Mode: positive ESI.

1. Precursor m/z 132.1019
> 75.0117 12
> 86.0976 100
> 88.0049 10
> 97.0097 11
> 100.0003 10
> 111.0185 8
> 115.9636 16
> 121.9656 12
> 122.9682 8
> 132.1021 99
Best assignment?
The ion is C6H14NO2+. This scan alone may not settle the call. It comes off at 583 s.

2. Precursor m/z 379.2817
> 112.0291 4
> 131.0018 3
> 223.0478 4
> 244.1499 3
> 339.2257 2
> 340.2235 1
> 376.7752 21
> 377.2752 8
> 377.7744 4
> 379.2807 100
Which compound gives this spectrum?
Ion formula probably C21H40NaO4+. It comes off at 584 s.

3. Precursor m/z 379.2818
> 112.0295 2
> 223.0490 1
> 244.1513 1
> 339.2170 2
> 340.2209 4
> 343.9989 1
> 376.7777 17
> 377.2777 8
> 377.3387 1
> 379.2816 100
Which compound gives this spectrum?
Ion formula probably C21H40NaO4+. It comes off at 585 s.

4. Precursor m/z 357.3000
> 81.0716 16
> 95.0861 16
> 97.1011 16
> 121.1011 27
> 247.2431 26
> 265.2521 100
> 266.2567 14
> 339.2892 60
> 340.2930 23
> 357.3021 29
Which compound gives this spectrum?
The ion is C21H41O4+. This scan alone may not settle the call. Confidence 0.98. It comes off at 585 s.
Assigned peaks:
  95.0861 C7H11+
  97.1011 C7H13+
  121.1011 C9H13+
  247.2431 C18H31+ loss of C3H10O4
  265.2521 C18H33O+ loss of C3H8O3
  339.2892 C21H39O3+ loss of H2O
  357.3021 precursor

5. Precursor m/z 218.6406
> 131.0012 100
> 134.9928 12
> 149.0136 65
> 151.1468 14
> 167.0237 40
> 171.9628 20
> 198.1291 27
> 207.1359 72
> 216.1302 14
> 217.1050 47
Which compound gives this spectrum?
Unknown. It comes off at 585 s.

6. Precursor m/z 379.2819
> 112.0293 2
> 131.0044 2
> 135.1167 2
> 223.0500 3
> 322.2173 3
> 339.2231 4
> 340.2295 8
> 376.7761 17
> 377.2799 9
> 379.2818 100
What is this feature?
Ion formula probably C21H40NaO4+. Another ion of the same compound would help confirm this. It comes off at 586 s.

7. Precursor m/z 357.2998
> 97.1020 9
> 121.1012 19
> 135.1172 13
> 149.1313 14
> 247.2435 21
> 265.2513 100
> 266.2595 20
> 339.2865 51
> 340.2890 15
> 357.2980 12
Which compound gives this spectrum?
The ion is C21H41O4+. This scan alone may not settle the call. Confidence 0.98. It comes off at 586 s.
Assigned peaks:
  97.1020 C7H13+
  121.1012 C9H13+
  135.1172 C10H15+
  265.2513 C18H33O+ loss of C3H8O3
  357.2980 precursor

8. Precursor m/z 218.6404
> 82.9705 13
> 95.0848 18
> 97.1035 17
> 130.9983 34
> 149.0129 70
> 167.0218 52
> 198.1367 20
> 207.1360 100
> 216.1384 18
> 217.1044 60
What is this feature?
Unassigned. It comes off at 586 s.

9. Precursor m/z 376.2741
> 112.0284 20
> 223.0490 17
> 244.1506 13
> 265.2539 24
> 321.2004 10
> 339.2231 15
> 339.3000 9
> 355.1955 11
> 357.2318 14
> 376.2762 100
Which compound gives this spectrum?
No annotation. It comes off at 586 s.

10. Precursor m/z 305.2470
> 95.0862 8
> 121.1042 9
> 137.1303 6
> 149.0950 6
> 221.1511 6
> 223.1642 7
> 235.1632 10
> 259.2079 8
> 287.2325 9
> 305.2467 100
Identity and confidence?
The ion is C20H33O2+. It comes off at 588 s.

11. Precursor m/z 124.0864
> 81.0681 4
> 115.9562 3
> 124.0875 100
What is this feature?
Ion formula probably C6H10N3+. This scan alone may not settle the call. It comes off at 588 s.

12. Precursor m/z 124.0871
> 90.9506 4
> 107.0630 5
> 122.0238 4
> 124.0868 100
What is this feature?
Ion formula probably C6H10N3+. It comes off at 590 s.

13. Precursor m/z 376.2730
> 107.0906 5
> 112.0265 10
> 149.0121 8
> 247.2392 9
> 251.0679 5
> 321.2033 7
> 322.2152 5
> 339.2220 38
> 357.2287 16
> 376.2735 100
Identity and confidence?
Unknown. It comes off at 595 s.

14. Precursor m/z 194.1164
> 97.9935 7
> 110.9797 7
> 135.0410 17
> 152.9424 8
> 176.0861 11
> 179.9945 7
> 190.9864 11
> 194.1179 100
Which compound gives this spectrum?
The ion is C11H16NO2+. This scan alone may not settle the call. It comes off at 596 s.

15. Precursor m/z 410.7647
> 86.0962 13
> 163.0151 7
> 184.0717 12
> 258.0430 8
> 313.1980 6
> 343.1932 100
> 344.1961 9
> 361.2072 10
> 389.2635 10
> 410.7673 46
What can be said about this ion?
Small ions: 86.0962 C5H12N+. It comes off at 597 s.

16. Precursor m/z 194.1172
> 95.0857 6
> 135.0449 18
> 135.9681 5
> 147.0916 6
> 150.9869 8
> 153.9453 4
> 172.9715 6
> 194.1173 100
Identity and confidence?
Ion formula probably C11H16NO2+. It comes off at 598 s.

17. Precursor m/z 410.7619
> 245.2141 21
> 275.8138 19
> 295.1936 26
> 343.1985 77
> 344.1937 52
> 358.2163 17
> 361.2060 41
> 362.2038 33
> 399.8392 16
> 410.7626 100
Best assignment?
No annotation. It comes off at 599 s.

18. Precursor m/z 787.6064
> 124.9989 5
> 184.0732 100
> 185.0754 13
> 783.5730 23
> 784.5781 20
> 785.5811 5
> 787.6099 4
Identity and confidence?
Ion formula probably C44H85NO8P+. Likely class: Glycerophospholipids. The selected precursor is its M+1 isotope peak. Confidence 0.88. It comes off at 608 s.

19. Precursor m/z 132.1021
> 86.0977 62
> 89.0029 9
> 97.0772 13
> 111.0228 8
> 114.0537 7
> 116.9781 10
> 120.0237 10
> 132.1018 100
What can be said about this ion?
The ion is C6H14NO2+. It comes off at 613 s.

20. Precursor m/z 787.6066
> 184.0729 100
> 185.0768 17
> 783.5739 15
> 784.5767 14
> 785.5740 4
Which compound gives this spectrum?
The ion is C44H85NO8P+. The selected precursor is its M+1 isotope peak. Confidence 0.90. It comes off at 614 s.

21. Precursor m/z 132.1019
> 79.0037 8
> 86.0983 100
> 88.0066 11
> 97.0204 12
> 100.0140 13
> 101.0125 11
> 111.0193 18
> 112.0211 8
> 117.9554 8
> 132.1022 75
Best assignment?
The ion is C6H14NO2+. This scan alone may not settle the call. It comes off at 614 s.

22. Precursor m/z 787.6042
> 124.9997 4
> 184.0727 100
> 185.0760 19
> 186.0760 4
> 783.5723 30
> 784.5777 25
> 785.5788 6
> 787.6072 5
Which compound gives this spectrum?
The ion is C44H85NO8P+. Likely class: Glycerophospholipids. The selected precursor is its M+1 isotope peak. Confidence 0.98. It comes off at 615 s.

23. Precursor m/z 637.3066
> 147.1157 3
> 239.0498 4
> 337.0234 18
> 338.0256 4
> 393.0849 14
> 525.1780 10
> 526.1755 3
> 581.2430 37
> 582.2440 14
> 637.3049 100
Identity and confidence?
Ion formula probably C33H51O8P2+. Confidence 0.58. It comes off at 615 s.
Assigned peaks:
  337.0234 C11H15O8P2+
  393.0849 C15H23O8P2+
  525.1780 C25H35O8P2+ loss of C8H16
  581.2430 C29H43O8P2+ loss of C4H8
  637.3049 precursor
Structure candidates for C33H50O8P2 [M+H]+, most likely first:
  0.47 CC(C)(C)c1ccc(OP2(=O)OCC3(CO2)COP(=O)(Oc2ccc(C(C)(C)C)cc2C(C)(C)C)OC3)c(C(C)(C)C)c1
  0.53 not listed

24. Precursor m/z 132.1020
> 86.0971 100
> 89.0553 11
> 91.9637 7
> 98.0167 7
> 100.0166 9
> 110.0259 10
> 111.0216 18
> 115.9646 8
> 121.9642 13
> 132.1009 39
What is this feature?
Tentatively Leucine, CC(C)CC(N)C(=O)O or a related isomer (C6H13NO2, [M+H]+). This scan alone may not settle the call. Confidence 0.58. It comes off at 616 s.
Assigned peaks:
  86.0971 C5H12N+ loss of CH2O2
  132.1009 precursor
Structure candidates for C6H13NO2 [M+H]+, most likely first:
  0.58 Leucine, CC(C)CC(N)C(=O)O
  0.08 Isoleucine, CCC(C)C(N)C(=O)O
  0.34 not listed

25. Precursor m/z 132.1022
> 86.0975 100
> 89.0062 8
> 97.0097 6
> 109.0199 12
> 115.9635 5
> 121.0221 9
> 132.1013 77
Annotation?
Ion formula probably C6H14NO2+. This scan alone may not settle the call. It comes off at 618 s.

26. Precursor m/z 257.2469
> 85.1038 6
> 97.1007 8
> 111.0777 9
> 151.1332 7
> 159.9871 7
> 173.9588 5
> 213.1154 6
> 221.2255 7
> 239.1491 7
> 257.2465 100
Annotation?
Likely formula C16H32O2 ([M+H]+, ion C16H33O2+). It comes off at 621 s.

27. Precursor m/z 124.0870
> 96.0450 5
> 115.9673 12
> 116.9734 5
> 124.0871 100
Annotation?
Ion formula probably C6H10N3+. It comes off at 621 s.

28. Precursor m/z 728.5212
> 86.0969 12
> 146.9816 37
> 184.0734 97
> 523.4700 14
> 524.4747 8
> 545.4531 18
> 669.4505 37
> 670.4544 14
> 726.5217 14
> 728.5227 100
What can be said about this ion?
Ion formula probably C38H76NNaO8P+. Confidence 0.87. It comes off at 621 s.
Assigned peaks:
  86.0969 C5H12N+
  146.9816 C2H5NaO4P+
  545.4531 C33H62NaO4+ loss of C5H14NO4P
  728.5227 precursor

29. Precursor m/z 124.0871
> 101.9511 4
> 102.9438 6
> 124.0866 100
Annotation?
Ion formula probably C6H10N3+. This scan alone may not settle the call. It comes off at 622 s.

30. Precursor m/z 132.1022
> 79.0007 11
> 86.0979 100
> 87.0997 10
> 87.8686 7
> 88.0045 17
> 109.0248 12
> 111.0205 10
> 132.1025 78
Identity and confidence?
The ion is C6H14NO2+. This scan alone may not settle the call. It comes off at 623 s.

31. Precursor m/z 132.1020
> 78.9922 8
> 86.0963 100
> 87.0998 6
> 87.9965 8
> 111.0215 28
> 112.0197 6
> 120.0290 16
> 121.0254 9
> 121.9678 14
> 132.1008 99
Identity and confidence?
Likely formula C6H13NO2 ([M+H]+, ion C6H14NO2+). Likely class: Carboxylic acids and derivatives. This scan alone may not settle the call. Confidence 0.92. It comes off at 624 s.
Assigned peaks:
  86.0963 C5H12N+ loss of CH2O2
  132.1008 precursor
Structure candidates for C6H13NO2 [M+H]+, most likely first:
  0.16 Leucine, CC(C)CC(N)C(=O)O
  0.03 Isoleucine, CCC(C)C(N)C(=O)O
  0.81 not listed

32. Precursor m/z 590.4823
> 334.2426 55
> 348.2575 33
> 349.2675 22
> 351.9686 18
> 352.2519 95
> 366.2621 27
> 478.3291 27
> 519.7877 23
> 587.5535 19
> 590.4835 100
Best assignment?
Ion formula probably C33H68NO5S+. This scan alone may not settle the call. It comes off at 628 s.

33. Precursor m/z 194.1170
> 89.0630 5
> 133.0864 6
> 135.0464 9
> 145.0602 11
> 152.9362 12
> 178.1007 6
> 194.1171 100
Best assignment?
The ion is C11H16NO2+. This scan alone may not settle the call. It comes off at 637 s.

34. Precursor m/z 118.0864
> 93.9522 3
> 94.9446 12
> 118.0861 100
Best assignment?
Ion formula probably C5H12NO2+. It comes off at 649 s.

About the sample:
Organism or sample type: Mus musculus
MS platform: maXis
Preparation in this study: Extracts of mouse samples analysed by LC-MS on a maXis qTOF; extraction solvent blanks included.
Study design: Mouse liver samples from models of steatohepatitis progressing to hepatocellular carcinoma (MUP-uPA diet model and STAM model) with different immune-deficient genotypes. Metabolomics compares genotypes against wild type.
Sample metadata: model: MUP-uPA; genotype: wild type
Project: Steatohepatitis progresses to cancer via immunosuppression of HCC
